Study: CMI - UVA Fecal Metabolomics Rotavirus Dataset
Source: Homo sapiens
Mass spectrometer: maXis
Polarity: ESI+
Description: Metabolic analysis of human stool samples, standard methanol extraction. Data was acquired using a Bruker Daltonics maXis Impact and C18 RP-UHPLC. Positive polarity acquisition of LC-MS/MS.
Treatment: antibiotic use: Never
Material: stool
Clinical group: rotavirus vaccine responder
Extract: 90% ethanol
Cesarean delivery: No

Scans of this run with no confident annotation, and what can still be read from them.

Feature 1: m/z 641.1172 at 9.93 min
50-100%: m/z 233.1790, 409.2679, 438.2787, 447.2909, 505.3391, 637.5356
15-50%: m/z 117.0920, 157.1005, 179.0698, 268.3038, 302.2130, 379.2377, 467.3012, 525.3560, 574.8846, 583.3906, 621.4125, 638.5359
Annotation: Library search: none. No formula scored well. Small ions: 117.0920 C6H13O2+.

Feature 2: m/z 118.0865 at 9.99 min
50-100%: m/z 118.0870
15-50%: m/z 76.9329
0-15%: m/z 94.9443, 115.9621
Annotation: Likely inorganic or metal-containing ion.

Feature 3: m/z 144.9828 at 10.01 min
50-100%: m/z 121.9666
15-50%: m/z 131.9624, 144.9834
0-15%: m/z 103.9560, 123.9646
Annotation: Ion formula probably C5H2N2NaS+. The call may need more than this one scan. Much of the strong signal is not assigned to this ion.

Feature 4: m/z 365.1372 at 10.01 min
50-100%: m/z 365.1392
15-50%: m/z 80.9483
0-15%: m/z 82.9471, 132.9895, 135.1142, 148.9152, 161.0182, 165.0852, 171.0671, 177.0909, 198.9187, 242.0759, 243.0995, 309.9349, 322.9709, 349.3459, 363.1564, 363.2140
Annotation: Ion formula probably C20H22NaO5+. A better scan would help confirm this.
